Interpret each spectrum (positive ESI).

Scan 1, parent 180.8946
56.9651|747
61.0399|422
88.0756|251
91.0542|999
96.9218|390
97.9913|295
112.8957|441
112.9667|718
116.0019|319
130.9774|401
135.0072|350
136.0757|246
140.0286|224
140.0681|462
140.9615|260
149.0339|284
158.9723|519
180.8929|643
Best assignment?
Unknown. It comes off at 0.3 min.

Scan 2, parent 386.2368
70.0651|251
86.0963|754
87.0439|438 "C4H7O2+"
89.0595|728 "C4H9O2+"
103.0389|999 "C4H7O3+"
131.0704|165 "C6H11O3+"
133.0858|672 "C6H13O3+"
147.0654|297 "C6H11O4+"
177.1121|184 "C8H17O4+"
184.0726|203 "C9H12O4+•"
203.0222|518
207.0443|170
221.0331|280
245.0103|364
245.0336|197
261.1314|250
280.1754|234 "C12H26NO6+ (loss of C4H10O3)"
341.1804|791 "C14H29O9+ (loss of C2H7N)"
Best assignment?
Tentative composition C16H36NO9+. This scan alone may not settle the call. Estimated probability 0.83. It comes off at 0.7 min.

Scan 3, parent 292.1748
91.0541|89 "C7H7+"
99.0440|111 "C5H7O2+ (loss of C8H19NO4)"
101.0597|187 "C5H9O2+ (loss of C8H17NO4)"
111.0441|147 "C6H7O2+ (loss of C7H19NO4)"
123.0440|275 "C7H7O2+ (loss of C6H19NO4)"
124.0473|83
129.0545|96 "C6H9O3+ (loss of C7H17NO3)"
136.0756|102 "C8H10NO+ (loss of C5H16O5)"
139.0390|459 "C7H7O3+ (loss of C6H19NO3)"
140.0424|171
155.0703|124 "C8H11O3+ (loss of C5H15NO3)"
159.0652|123 "C7H11O4+ (loss of C6H15NO2)"
165.0546|89
169.0858|109
173.0808|999 "C8H13O4+ (loss of C5H13NO2)"
257.1018|85
259.1151|197
292.1766|359 "C13H26NO6+ precursor"
Which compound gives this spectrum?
The ion is C13H26NO6+. This scan alone may not settle the call. Estimated probability 0.91. It comes off at 0.5 min.

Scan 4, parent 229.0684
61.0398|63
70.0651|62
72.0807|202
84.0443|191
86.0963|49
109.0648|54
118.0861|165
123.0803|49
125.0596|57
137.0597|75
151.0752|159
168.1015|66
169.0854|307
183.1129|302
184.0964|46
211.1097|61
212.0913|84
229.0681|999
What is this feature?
Fragments with one fitting formula: 84.0443 C4H6NO+, 70.0651 C4H8N+. Possible markers: 84.0443 (glutamate or glutamine fragment), 70.0651 (proline immonium). It comes off at 0.5 min.

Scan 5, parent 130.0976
60.0559|152
70.0652|999 "C4H8N+ (loss of CH4N2O)"
71.0492|55 "C4H7O+ (loss of CH5N3)"
72.0808|281 "C4H10N+ (loss of CH2N2O)"
84.0444|105 "C4H6NO+ (loss of CH6N2)"
84.0807|89
112.0869|302 "C5H10N3+ (loss of H2O)"
112.0989|80
114.1025|102
130.0974|177 "C5H12N3O+ precursor"
What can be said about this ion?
C5H12N3O+; most likely C5H11N3O as [M+H]+. No structure assigned. Estimated probability 0.84. It comes off at 0.3 min.
Structure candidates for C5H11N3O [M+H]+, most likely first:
- 4-guanidinobutanal, N=C(N)NCCCC=O 0.30
- 2-hydroxypyrrolidine-1-carboximidamide, N=C(N)N1CCCC1O 0.15
- not listed 0.55

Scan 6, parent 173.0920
67.0543|65 "C5H7+ (loss of C2H6N2O3)"
69.0699|207 "C5H9+ (loss of C2H4N2O3)"
71.0492|93 "C4H7O+ (loss of C3H6N2O2)"
81.0698|84 "C6H9+ (loss of CH4N2O3)"
84.0807|92 "C5H10N+ (loss of C2H3NO3)"
95.0491|53 "C6H7O+ (loss of CH6N2O2)"
99.0440|161 "C5H7O2+ (loss of C2H6N2O)"
109.0648|160
111.0440|61 "C6H7O2+ (loss of CH6N2O)"
112.0756|999 "C6H10NO+ (loss of CH3NO2)"
113.0596|62 "C6H9O2+ (loss of CH4N2O)"
127.0753|100
130.0862|124 "C6H12NO2+ (loss of HNCO)"
137.0596|255
150.0141|49
155.0703|75
Which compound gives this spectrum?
The ion is C7H13N2O3+. This scan alone may not settle the call. Estimated probability 0.97. It comes off at 0.5 min.

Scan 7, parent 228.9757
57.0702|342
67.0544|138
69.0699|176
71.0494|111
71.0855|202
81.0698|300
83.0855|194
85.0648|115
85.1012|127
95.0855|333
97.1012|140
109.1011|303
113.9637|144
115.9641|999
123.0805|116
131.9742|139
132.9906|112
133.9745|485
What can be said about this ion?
Unassigned. It comes off at 0.2 min.

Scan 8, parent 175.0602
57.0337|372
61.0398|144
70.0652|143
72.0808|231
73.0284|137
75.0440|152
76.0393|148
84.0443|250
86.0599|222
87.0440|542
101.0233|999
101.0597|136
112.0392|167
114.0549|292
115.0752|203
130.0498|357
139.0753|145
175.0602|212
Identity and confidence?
Losses from the precursor: C2H2O3 to 101.0597. Fragments with one fitting formula: 130.0498 C5H8NO3+, 115.0752 C6H11O2+, 114.0549 C5H8NO2+, 112.0392 C5H6NO2+, 101.0597 C5H9O2+, 101.0233 C4H5O3+, 87.0440 C4H7O2+, 84.0443 C4H6NO+, 75.0440 C3H7O2+, 73.0284 C3H5O2+, 70.0652 C4H8N+, 57.0337 C3H5O+. Possible markers: 84.0443 (glutamate or glutamine fragment). It comes off at 0.4 min.

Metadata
Source given for the study: built environment
Acquired on: Q Exactive
Surface location: stair_handrail
Method: C18 positive ESI Q Exactive Plus
Extract: 50% ethanol
Material: metal surface swab
Setting: office building
Project: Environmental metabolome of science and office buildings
